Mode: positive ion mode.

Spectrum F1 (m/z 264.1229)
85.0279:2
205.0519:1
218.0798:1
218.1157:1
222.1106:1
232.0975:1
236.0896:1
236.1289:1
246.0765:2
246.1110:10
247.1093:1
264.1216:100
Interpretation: C14H18NO4+; most likely C14H17NO4 as [M+H]+. No structure assigned. Confidence 0.70. Eluted at 1.7 min.
Peak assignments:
264.1216 C14H18NO4+ (precursor)
246.1110 C14H16NO3+
222.1106 C12H16NO3+
218.1157 C13H16NO2+
218.0798 C12H12NO3+
85.0279 C4H5O2+

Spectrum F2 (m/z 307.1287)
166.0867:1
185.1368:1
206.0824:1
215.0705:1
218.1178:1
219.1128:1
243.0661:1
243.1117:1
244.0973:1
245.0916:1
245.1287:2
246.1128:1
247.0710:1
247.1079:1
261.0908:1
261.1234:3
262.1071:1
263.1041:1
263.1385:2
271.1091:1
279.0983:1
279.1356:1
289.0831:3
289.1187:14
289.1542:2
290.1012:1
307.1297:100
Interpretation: Mass differences fit CO2 to 263.1385, CH2O2 to 261.1234. Eluted at 1.7 min.

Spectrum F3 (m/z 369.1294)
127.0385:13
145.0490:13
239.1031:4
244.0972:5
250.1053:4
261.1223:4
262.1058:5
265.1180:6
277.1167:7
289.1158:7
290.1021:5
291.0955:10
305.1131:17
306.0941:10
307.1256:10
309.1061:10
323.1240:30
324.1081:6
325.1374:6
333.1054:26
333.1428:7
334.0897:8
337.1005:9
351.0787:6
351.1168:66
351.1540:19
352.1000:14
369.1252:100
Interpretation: Mass differences fit H2O to 351.1168, CH2O2 to 323.1240, C2H4O2 to 309.1061, CH2O2 + H2O to 305.1131. Fragments with one fitting formula: 145.0490 C6H9O4+, 127.0385 C6H7O3+. Eluted at 1.7 min.

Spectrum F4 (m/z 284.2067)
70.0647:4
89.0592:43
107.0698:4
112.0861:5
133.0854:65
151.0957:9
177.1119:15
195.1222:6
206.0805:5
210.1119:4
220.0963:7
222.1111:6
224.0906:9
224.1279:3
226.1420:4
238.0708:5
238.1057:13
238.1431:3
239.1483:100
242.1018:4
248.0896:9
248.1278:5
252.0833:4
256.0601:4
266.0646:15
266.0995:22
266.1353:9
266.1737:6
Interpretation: C12H30NO6+; most likely C12H26O6 as [M+NH4]+. No structure assigned. Confidence 0.90. Eluted at 1.8 min.
Peak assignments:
239.1483 C10H23O6+
195.1222 C8H19O5+
151.0957 C6H15O4+
133.0854 C6H13O3+
89.0592 C4H9O2+
Ranked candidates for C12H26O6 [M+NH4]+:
3,6,9,12,15-Pentaoxaheptadecan-1-ol, CCOCCOCCOCCOCCOCCO: 0.41
other: 0.59

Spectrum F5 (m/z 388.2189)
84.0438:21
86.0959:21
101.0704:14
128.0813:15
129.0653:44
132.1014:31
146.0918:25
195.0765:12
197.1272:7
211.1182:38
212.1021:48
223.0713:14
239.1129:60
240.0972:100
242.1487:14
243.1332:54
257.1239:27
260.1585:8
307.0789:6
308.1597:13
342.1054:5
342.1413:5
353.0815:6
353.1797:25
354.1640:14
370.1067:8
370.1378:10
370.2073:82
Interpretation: [M+H]+ of C16H29N5O6; a weak lead is Gln-Gln-Ile, CCC(C)C(NC(=O)C(CCC(N)=O)NC(=O)C(N)CCC(N)=O)C(=O)O or something close to it. Confidence 0.50. Eluted at 1.8 min.
Peak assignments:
370.2073 C16H28N5O5+
353.1797 C16H25N4O5+
308.1597 C15H22N3O4+
260.1585 C11H22N3O4+
257.1239 C10H17N4O4+
243.1332 C11H19N2O4+
242.1487 C11H20N3O3+
240.0972 C10H14N3O4+
239.1129 C10H15N4O3+
212.1021 C9H14N3O3+
211.1182 C9H15N4O2+
197.1272 C10H17N2O2+
195.0765 C9H11N2O3+
146.0918 C5H12N3O2+
132.1014 C6H14NO2+
129.0653 C5H9N2O2+
128.0813 C5H10N3O+
101.0704 C4H9N2O+
86.0959 C5H12N+
84.0438 C4H6NO+
Ranked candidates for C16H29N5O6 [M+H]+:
Gln-Gln-Leu, CC(C)CC(NC(=O)C(CCC(N)=O)NC(=O)C(N)CCC(N)=O)C(=O)O: 0.28
Gln-Gln-Ile, CCC(C)C(NC(=O)C(CCC(N)=O)NC(=O)C(N)CCC(N)=O)C(=O)O: 0.15
other: 0.57

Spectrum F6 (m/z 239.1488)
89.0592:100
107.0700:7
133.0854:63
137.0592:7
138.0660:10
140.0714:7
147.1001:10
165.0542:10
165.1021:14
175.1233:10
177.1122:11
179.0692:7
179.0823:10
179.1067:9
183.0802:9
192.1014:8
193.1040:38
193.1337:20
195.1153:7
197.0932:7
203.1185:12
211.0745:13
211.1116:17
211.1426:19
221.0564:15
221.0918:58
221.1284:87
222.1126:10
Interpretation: [M+H]+ of C10H22O6; a weak lead is pentaethylene glycol, OCCOCCOCCOCCOCCO or something close to it. Eluted at 1.8 min.

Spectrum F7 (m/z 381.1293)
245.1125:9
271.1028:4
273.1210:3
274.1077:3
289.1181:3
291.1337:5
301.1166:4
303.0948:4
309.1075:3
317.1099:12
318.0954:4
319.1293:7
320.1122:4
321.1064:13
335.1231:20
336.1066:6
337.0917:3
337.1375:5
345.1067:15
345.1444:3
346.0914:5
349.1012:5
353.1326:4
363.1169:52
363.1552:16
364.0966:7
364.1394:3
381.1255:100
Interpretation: Reads as metal adduct ion. Confidence 0.64. Eluted at 1.8 min.

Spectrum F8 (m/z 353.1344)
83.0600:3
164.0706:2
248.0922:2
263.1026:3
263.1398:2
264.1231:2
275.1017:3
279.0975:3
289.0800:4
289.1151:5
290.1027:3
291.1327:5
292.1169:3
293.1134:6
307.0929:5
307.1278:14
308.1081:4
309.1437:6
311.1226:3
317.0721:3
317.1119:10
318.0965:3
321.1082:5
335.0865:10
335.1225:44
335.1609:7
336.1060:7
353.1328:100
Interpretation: Mass differences fit NH3 to 336.1060, H2O to 335.1225, 2 H2O to 317.1119, CH2O2 to 307.1278. Fragments with one fitting formula: 83.0600 C4H7N2+. Ranked ion formulas (unconfirmed): C17H25N2O2S2+ (score 0.34, explains 73%); C17H17N6O3+ (score 0.17, explains 71%). Eluted at 1.9 min.

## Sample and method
Source given for the study: environmental samples
Mass spectrometer: LTQ Orbitrap Elite
Material: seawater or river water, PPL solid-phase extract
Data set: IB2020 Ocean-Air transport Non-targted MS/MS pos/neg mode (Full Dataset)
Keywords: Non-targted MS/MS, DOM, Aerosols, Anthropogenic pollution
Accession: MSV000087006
